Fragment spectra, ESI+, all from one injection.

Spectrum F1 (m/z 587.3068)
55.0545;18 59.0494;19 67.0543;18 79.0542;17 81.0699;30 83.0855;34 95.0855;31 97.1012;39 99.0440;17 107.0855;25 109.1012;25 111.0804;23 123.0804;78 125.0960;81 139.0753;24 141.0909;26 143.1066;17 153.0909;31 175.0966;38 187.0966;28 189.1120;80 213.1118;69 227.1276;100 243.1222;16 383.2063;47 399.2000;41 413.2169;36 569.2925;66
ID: Ion C29H47O12+, likely [M+H]+ of C29H46O12; structure open. Observed at 5.4 min.
Annotated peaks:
m/z 413.2169 C21H33O8+
m/z 399.2000 C20H31O8+
m/z 383.2063 C20H31O7+
m/z 243.1222 C12H19O5+
m/z 227.1276 C12H19O4+
m/z 213.1118 C11H17O4+
m/z 189.1120 C9H17O4+
m/z 187.0966 C9H15O4+
m/z 175.0966 C8H15O4+
m/z 153.0909 C9H13O2+
m/z 143.1066 C8H15O2+
m/z 141.0909 C8H13O2+
m/z 139.0753 C8H11O2+
m/z 123.0804 C8H11O+
m/z 111.0804 C7H11O+
m/z 109.1012 C8H13+
m/z 107.0855 C8H11+
m/z 99.0440 C5H7O2+
m/z 97.1012 C7H13+
m/z 95.0855 C7H11+
m/z 83.0855 C6H11+
m/z 81.0699 C6H9+
m/z 79.0542 C6H7+
m/z 67.0543 C5H7+
m/z 59.0494 C3H7O+
m/z 55.0545 C4H7+

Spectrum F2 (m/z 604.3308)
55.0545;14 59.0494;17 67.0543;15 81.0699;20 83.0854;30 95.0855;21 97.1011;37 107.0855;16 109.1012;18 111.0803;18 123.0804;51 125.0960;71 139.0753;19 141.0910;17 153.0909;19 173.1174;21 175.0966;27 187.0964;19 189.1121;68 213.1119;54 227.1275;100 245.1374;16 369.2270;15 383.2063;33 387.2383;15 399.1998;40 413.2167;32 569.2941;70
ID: Losses from the precursor: H2O + NH3 to 569.2941. Fragments with one fitting formula: 173.1174 C9H17O3+, 141.0910 C8H13O2+, 123.0804 C8H11O+, 111.0803 C7H11O+, 109.1012 C8H13+, 107.0855 C8H11+, 97.1011 C7H13+, 95.0855 C7H11+, 83.0854 C6H11+, 81.0699 C6H9+, 67.0543 C5H7+, 59.0494 C3H7O+, 55.0545 C4H7+. Formula candidates: C29H50NO12+ (score 0.22, explains 100%). Observed at 5.5 min.

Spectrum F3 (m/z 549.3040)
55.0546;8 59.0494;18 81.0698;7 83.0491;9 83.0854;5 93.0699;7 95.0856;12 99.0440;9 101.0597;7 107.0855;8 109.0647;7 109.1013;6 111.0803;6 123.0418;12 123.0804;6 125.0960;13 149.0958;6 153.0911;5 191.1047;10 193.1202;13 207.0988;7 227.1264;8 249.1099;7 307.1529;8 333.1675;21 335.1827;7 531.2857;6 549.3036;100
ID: Fragments with one fitting formula: 153.0911 C9H13O2+, 149.0958 C10H13O+, 123.0804 C8H11O+, 111.0803 C7H11O+, 109.1013 C8H13+, 109.0647 C7H9O+, 107.0855 C8H11+, 101.0597 C5H9O2+, 99.0440 C5H7O2+, 95.0856 C7H11+, 93.0699 C7H9+, 83.0854 C6H11+, 83.0491 C5H7O+, 81.0698 C6H9+, 59.0494 C3H7O+, 55.0546 C4H7+. Formula candidates: C28H46NaO9+ (score 0.09, explains 96%). Observed at 5.5 min.

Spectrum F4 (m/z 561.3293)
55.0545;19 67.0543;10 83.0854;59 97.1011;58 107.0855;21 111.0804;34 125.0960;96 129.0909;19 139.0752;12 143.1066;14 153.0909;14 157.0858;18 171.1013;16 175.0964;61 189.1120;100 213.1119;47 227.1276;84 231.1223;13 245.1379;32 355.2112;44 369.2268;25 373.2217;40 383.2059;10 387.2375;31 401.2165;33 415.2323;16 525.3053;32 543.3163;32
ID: Tentative composition C28H49O11+. Observed at 5.5 min.
Annotated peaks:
m/z 543.3163 C28H47O10+ loss of H2O
m/z 525.3053 C28H45O9+ loss of 2 H2O
m/z 415.2323 C21H35O8+
m/z 401.2165 C20H33O8+
m/z 387.2375 C20H35O7+
m/z 383.2059 C20H31O7+
m/z 373.2217 C19H33O7+
m/z 369.2268 C20H33O6+
m/z 355.2112 C19H31O6+
m/z 245.1379 C12H21O5+
m/z 231.1223 C11H19O5+
m/z 227.1276 C12H19O4+
m/z 213.1119 C11H17O4+
m/z 189.1120 C9H17O4+
m/z 175.0964 C8H15O4+
m/z 171.1013 C9H15O3+
m/z 157.0858 C8H13O3+
m/z 153.0909 C9H13O2+
m/z 143.1066 C8H15O2+
m/z 139.0752 C8H11O2+
m/z 129.0909 C7H13O2+
m/z 111.0804 C7H11O+
m/z 107.0855 C8H11+
m/z 97.1011 C7H13+
m/z 83.0854 C6H11+
m/z 67.0543 C5H7+
m/z 55.0545 C4H7+

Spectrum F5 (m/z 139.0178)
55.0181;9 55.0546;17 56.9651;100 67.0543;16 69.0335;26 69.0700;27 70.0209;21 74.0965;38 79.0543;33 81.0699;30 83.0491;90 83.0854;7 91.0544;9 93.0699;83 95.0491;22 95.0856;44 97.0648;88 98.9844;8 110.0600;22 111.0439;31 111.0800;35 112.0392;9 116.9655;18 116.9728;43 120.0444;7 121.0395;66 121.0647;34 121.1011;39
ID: Fragments with one fitting formula: 55.0546 C4H7+. Observed at 5.5 min.

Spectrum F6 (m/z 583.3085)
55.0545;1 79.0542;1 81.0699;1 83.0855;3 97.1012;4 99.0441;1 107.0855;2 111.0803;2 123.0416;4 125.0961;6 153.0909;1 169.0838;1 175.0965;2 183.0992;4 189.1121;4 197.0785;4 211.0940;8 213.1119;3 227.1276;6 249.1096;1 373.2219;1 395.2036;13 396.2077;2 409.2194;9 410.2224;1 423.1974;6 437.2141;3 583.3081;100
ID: Tentative composition C28H48NaO11+. Observed at 5.5 min.
Annotated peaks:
m/z 583.3081 C28H48NaO11+ precursor
m/z 437.2141 C21H34NaO8+
m/z 423.1974 C20H32NaO8+
m/z 409.2194 C20H34NaO7+
m/z 395.2036 C19H32NaO7+
m/z 373.2219 C19H33O7+
m/z 249.1096 C12H18NaO4+
m/z 227.1276 C12H19O4+
m/z 213.1119 C11H17O4+
m/z 211.0940 C9H16NaO4+
m/z 197.0785 C8H14NaO4+
m/z 189.1121 C9H17O4+
m/z 183.0992 C8H16NaO3+
m/z 175.0965 C8H15O4+
m/z 169.0838 C7H14NaO3+
m/z 153.0909 C9H13O2+
m/z 123.0416 C5H8NaO2+
m/z 111.0803 C7H11O+
m/z 107.0855 C8H11+
m/z 99.0441 C5H7O2+
m/z 97.1012 C7H13+
m/z 83.0855 C6H11+
m/z 81.0699 C6H9+
m/z 79.0542 C6H7+
m/z 55.0545 C4H7+

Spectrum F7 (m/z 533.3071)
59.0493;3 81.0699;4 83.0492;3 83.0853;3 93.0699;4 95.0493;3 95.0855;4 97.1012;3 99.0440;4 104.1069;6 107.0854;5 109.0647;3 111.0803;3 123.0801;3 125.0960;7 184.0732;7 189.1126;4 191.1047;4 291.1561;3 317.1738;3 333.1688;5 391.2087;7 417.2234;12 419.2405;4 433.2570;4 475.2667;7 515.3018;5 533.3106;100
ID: Fragments with one fitting formula: 123.0801 C8H11O+, 111.0803 C7H11O+, 109.0647 C7H9O+, 107.0854 C8H11+, 104.1069 C5H14NO+, 99.0440 C5H7O2+, 97.1012 C7H13+, 95.0855 C7H11+, 95.0493 C6H7O+, 93.0699 C7H9+, 83.0853 C6H11+, 83.0492 C5H7O+, 81.0699 C6H9+, 59.0493 C3H7O+. Observed at 5.5 min.

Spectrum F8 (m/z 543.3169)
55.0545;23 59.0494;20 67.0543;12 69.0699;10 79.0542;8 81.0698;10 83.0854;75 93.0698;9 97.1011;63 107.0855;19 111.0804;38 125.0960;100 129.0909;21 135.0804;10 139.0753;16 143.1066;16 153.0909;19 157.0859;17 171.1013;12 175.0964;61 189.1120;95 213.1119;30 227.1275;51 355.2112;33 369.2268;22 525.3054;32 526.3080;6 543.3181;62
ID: Tentative composition C28H47O10+. This scan alone may not settle the call. Observed at 5.5 min.
Annotated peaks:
m/z 543.3181 C28H47O10+ precursor
m/z 525.3054 C28H45O9+ loss of H2O
m/z 369.2268 C20H33O6+
m/z 355.2112 C19H31O6+
m/z 227.1275 C12H19O4+
m/z 213.1119 C11H17O4+
m/z 189.1120 C9H17O4+
m/z 175.0964 C8H15O4+
m/z 171.1013 C9H15O3+
m/z 157.0859 C8H13O3+
m/z 153.0909 C9H13O2+
m/z 143.1066 C8H15O2+
m/z 139.0753 C8H11O2+
m/z 135.0804 C9H11O+
m/z 129.0909 C7H13O2+
m/z 111.0804 C7H11O+
m/z 107.0855 C8H11+
m/z 97.1011 C7H13+
m/z 93.0698 C7H9+
m/z 83.0854 C6H11+
m/z 81.0698 C6H9+
m/z 79.0542 C6H7+
m/z 69.0699 C5H9+
m/z 67.0543 C5H7+
m/z 59.0494 C3H7O+
m/z 55.0545 C4H7+

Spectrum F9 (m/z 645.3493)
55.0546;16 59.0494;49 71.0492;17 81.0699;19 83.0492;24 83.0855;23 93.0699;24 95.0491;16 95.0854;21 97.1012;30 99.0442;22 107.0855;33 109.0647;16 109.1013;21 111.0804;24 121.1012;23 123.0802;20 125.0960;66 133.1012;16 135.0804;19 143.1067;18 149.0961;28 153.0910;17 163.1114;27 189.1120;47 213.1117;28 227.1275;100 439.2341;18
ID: Tentative composition C32H53O13+. Another ion of the same compound would help confirm this. Observed at 5.5 min.
Annotated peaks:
m/z 439.2341 C23H35O8+
m/z 227.1275 C12H19O4+
m/z 213.1117 C11H17O4+
m/z 189.1120 C9H17O4+
m/z 163.1114 C11H15O+
m/z 153.0910 C9H13O2+
m/z 149.0961 C10H13O+
m/z 143.1067 C8H15O2+
m/z 135.0804 C9H11O+
m/z 133.1012 C10H13+
m/z 123.0802 C8H11O+
m/z 111.0804 C7H11O+
m/z 109.1013 C8H13+
m/z 109.0647 C7H9O+
m/z 107.0855 C8H11+
m/z 99.0442 C5H7O2+
m/z 97.1012 C7H13+
m/z 95.0854 C7H11+
m/z 95.0491 C6H7O+
m/z 93.0699 C7H9+
m/z 83.0855 C6H11+
m/z 83.0492 C5H7O+
m/z 81.0699 C6H9+
m/z 71.0492 C4H7O+
m/z 59.0494 C3H7O+
m/z 55.0546 C4H7+

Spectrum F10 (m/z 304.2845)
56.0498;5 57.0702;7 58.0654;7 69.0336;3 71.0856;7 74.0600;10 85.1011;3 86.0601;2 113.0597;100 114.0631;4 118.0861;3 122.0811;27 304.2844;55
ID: Tentative composition C17H38NO3+. Observed at 5.5 min.
Annotated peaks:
m/z 304.2844 C17H38NO3+ precursor
m/z 122.0811 C4H12NO3+
m/z 113.0597 C6H9O2+
m/z 74.0600 C3H8NO+
m/z 71.0856 C5H11+
m/z 58.0654 C3H8N+
m/z 57.0702 C4H9+
m/z 56.0498 C3H6N+

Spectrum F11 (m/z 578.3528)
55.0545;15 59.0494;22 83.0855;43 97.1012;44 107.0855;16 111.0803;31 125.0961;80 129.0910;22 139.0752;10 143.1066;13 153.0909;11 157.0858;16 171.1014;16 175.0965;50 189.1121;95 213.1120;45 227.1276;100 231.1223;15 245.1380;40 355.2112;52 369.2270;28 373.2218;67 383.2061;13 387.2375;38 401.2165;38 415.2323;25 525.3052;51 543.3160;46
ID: Tentative composition C28H52NO11+. Observed at 5.5 min.
Annotated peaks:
m/z 543.3160 C28H47O10+ loss of H2O + NH3
m/z 525.3052 C28H45O9+ loss of 2 H2O + NH3
m/z 415.2323 C21H35O8+
m/z 401.2165 C20H33O8+
m/z 387.2375 C20H35O7+
m/z 373.2218 C19H33O7+
m/z 369.2270 C20H33O6+
m/z 355.2112 C19H31O6+
m/z 245.1380 C12H21O5+
m/z 231.1223 C11H19O5+
m/z 227.1276 C12H19O4+
m/z 213.1120 C11H17O4+
m/z 189.1121 C9H17O4+
m/z 175.0965 C8H15O4+
m/z 171.1014 C9H15O3+
m/z 157.0858 C8H13O3+
m/z 153.0909 C9H13O2+
m/z 143.1066 C8H15O2+
m/z 139.0752 C8H11O2+
m/z 129.0910 C7H13O2+
m/z 111.0803 C7H11O+
m/z 107.0855 C8H11+
m/z 97.1012 C7H13+
m/z 83.0855 C6H11+
m/z 59.0494 C3H7O+
m/z 55.0545 C4H7+

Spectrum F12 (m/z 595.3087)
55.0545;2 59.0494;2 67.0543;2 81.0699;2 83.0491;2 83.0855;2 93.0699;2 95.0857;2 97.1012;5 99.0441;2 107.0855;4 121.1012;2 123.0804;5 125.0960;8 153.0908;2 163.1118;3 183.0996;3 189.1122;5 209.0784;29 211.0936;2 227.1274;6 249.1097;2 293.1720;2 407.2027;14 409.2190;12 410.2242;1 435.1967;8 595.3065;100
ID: Tentative composition C29H48NaO11+. Another ion of the same compound would help confirm this. Observed at 5.5 min.
Annotated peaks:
m/z 595.3065 C29H48NaO11+ precursor
m/z 409.2190 C20H34NaO7+
m/z 407.2027 C20H32NaO7+
m/z 293.1720 C15H26NaO4+
m/z 249.1097 C12H18NaO4+
m/z 227.1274 C12H19O4+
m/z 211.0936 C9H16NaO4+
m/z 209.0784 C9H14NaO4+
m/z 189.1122 C9H17O4+
m/z 183.0996 C8H16NaO3+
m/z 163.1118 C11H15O+
m/z 153.0908 C9H13O2+
m/z 123.0804 C8H11O+
m/z 107.0855 C8H11+
m/z 99.0441 C5H7O2+
m/z 97.1012 C7H13+
m/z 95.0857 C7H11+
m/z 93.0699 C7H9+
m/z 83.0855 C6H11+
m/z 83.0491 C5H7O+
m/z 81.0699 C6H9+
m/z 67.0543 C5H7+
m/z 59.0494 C3H7O+
m/z 55.0545 C4H7+

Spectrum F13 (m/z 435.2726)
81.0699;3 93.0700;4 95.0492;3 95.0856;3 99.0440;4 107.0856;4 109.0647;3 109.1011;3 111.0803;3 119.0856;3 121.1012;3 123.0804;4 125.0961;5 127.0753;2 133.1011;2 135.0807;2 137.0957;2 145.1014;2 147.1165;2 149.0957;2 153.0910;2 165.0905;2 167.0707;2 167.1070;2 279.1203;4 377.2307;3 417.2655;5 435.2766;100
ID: The ion is C25H39O6+. This scan alone may not settle the call. Observed at 5.5 min.
Annotated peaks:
m/z 435.2766 C25H39O6+ precursor
m/z 377.2307 C22H33O5+ loss of C3H6O
m/z 167.1070 C10H15O2+
m/z 167.0707 C9H11O3+
m/z 165.0905 C10H13O2+
m/z 153.0910 C9H13O2+
m/z 149.0957 C10H13O+
m/z 147.1165 C11H15+
m/z 145.1014 C11H13+
m/z 137.0957 C9H13O+
m/z 135.0807 C9H11O+
m/z 133.1011 C10H13+
m/z 127.0753 C7H11O2+
m/z 123.0804 C8H11O+
m/z 119.0856 C9H11+
m/z 111.0803 C7H11O+
m/z 109.1011 C8H13+
m/z 109.0647 C7H9O+
m/z 107.0856 C8H11+
m/z 99.0440 C5H7O2+
m/z 95.0856 C7H11+
m/z 95.0492 C6H7O+
m/z 93.0700 C7H9+
m/z 81.0699 C6H9+

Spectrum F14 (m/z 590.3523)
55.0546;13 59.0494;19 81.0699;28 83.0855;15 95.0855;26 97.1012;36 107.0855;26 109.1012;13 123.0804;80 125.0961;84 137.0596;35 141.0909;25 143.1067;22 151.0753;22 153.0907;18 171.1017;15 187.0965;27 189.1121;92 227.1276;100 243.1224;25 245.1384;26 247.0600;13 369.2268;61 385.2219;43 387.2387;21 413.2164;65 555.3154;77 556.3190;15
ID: Tentative composition C29H52NO11+. Observed at 5.5 min.
Annotated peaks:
m/z 555.3154 C29H47O10+ loss of H2O + NH3
m/z 413.2164 C21H33O8+
m/z 387.2387 C20H35O7+
m/z 385.2219 C20H33O7+
m/z 369.2268 C20H33O6+
m/z 247.0600 C13H11O5+
m/z 245.1384 C12H21O5+
m/z 243.1224 C12H19O5+
m/z 227.1276 C12H19O4+
m/z 189.1121 C9H17O4+
m/z 187.0965 C9H15O4+
m/z 171.1017 C9H15O3+
m/z 153.0907 C9H13O2+
m/z 151.0753 C9H11O2+
m/z 143.1067 C8H15O2+
m/z 141.0909 C8H13O2+
m/z 137.0596 C8H9O2+
m/z 123.0804 C8H11O+
m/z 109.1012 C8H13+
m/z 107.0855 C8H11+
m/z 97.1012 C7H13+
m/z 95.0855 C7H11+
m/z 83.0855 C6H11+
m/z 81.0699 C6H9+
m/z 59.0494 C3H7O+
m/z 55.0546 C4H7+

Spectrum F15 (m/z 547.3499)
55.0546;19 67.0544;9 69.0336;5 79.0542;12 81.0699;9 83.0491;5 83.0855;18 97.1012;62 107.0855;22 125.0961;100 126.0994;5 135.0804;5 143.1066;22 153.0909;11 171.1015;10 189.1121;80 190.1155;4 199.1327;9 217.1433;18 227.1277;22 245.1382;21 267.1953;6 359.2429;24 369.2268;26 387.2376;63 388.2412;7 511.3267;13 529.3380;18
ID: Ion C28H51O10+, likely [M+H]+ of C28H50O10; structure open. Observed at 5.5 min.
Annotated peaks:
m/z 529.3380 C28H49O9+ loss of H2O
m/z 511.3267 C28H47O8+ loss of 2 H2O
m/z 387.2376 C20H35O7+
m/z 369.2268 C20H33O6+
m/z 359.2429 C19H35O6+
m/z 267.1953 C16H27O3+
m/z 245.1382 C12H21O5+
m/z 227.1277 C12H19O4+
m/z 217.1433 C11H21O4+
m/z 199.1327 C11H19O3+
m/z 189.1121 C9H17O4+
m/z 171.1015 C9H15O3+
m/z 153.0909 C9H13O2+
m/z 143.1066 C8H15O2+
m/z 135.0804 C9H11O+
m/z 107.0855 C8H11+
m/z 97.1012 C7H13+
m/z 83.0855 C6H11+
m/z 83.0491 C5H7O+
m/z 81.0699 C6H9+
m/z 79.0542 C6H7+
m/z 69.0336 C4H5O+
m/z 67.0544 C5H7+
m/z 55.0546 C4H7+

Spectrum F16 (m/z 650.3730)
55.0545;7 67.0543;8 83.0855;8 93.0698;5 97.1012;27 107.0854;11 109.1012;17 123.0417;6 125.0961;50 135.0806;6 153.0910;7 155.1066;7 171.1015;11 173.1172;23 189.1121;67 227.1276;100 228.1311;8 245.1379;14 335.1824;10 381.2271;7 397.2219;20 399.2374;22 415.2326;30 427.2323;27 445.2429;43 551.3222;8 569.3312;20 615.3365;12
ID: Tentative composition C31H56NO13+. Observed at 5.6 min.
Annotated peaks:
m/z 615.3365 C31H51O12+ loss of H2O + NH3
m/z 569.3312 C30H49O10+ loss of CH7NO3
m/z 551.3222 C30H47O9+ loss of CH9NO4
m/z 445.2429 C22H37O9+
m/z 427.2323 C22H35O8+
m/z 415.2326 C21H35O8+
m/z 399.2374 C21H35O7+
m/z 397.2219 C21H33O7+
m/z 381.2271 C21H33O6+
m/z 245.1379 C12H21O5+
m/z 227.1276 C12H19O4+
m/z 189.1121 C9H17O4+
m/z 173.1172 C9H17O3+
m/z 171.1015 C9H15O3+
m/z 155.1066 C9H15O2+
m/z 153.0910 C9H13O2+
m/z 135.0806 C9H11O+
m/z 109.1012 C8H13+
m/z 107.0854 C8H11+
m/z 97.1012 C7H13+
m/z 93.0698 C7H9+
m/z 83.0855 C6H11+
m/z 67.0543 C5H7+
m/z 55.0545 C4H7+

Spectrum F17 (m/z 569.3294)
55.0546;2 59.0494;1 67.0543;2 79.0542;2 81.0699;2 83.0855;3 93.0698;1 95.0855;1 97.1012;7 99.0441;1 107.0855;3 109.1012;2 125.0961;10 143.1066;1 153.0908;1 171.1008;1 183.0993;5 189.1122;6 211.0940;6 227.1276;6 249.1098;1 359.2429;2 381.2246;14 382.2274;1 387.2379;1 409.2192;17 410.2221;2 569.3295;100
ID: Tentative composition C28H50NaO10+. Observed at 5.6 min.
Annotated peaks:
m/z 569.3295 C28H50NaO10+ precursor
m/z 409.2192 C20H34NaO7+
m/z 387.2379 C20H35O7+
m/z 381.2246 C19H34NaO6+
m/z 359.2429 C19H35O6+
m/z 249.1098 C12H18NaO4+
m/z 227.1276 C12H19O4+
m/z 211.0940 C9H16NaO4+
m/z 189.1122 C9H17O4+
m/z 183.0993 C8H16NaO3+
m/z 171.1008 C9H15O3+
m/z 153.0908 C9H13O2+
m/z 143.1066 C8H15O2+
m/z 109.1012 C8H13+
m/z 107.0855 C8H11+
m/z 99.0441 C5H7O2+
m/z 97.1012 C7H13+
m/z 95.0855 C7H11+
m/z 93.0698 C7H9+
m/z 83.0855 C6H11+
m/z 81.0699 C6H9+
m/z 79.0542 C6H7+
m/z 67.0543 C5H7+
m/z 59.0494 C3H7O+
m/z 55.0546 C4H7+

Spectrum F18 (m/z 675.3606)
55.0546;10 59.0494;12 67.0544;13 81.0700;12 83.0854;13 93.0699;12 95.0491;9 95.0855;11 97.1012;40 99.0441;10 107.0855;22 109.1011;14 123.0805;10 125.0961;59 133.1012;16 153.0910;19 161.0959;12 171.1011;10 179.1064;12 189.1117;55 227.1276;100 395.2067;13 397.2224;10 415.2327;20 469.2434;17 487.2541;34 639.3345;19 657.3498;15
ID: Tentative composition C33H55O14+. This scan alone may not settle the call. Observed at 5.6 min.
Annotated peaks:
m/z 657.3498 C33H53O13+ loss of H2O
m/z 487.2541 C24H39O10+
m/z 469.2434 C24H37O9+
m/z 415.2327 C21H35O8+
m/z 397.2224 C21H33O7+
m/z 395.2067 C21H31O7+
m/z 227.1276 C12H19O4+
m/z 189.1117 C9H17O4+
m/z 179.1064 C11H15O2+
m/z 171.1011 C9H15O3+
m/z 161.0959 C11H13O+
m/z 153.0910 C9H13O2+
m/z 133.1012 C10H13+
m/z 123.0805 C8H11O+
m/z 109.1011 C8H13+
m/z 107.0855 C8H11+
m/z 99.0441 C5H7O2+
m/z 97.1012 C7H13+
m/z 95.0855 C7H11+
m/z 95.0491 C6H7O+
m/z 93.0699 C7H9+
m/z 83.0854 C6H11+
m/z 81.0700 C6H9+
m/z 67.0544 C5H7+
m/z 59.0494 C3H7O+
m/z 55.0546 C4H7+

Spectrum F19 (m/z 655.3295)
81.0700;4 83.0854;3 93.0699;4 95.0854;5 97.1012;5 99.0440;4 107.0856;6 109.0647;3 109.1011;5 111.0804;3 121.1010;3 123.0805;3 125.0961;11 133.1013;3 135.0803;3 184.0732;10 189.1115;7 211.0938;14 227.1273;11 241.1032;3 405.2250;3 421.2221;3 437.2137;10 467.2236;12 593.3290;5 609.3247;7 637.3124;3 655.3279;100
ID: Losses from the precursor: CH2O2 to 609.3247. Fragments with one fitting formula: 135.0803 C9H11O+, 133.1013 C10H13+, 123.0805 C8H11O+, 111.0804 C7H11O+, 109.1011 C8H13+, 109.0647 C7H9O+, 107.0856 C8H11+, 99.0440 C5H7O2+, 97.1012 C7H13+, 95.0854 C7H11+, 93.0699 C7H9+, 83.0854 C6H11+, 81.0700 C6H9+. Formula candidates: C31H52NaO13+ (score 0.35, explains 96%). Observed at 5.6 min.

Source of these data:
MS platform: Q Exactive
Run type: blank
Method: C18 positive ESI Q Exactive Plus
Title: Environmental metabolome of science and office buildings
Keywords: built environment
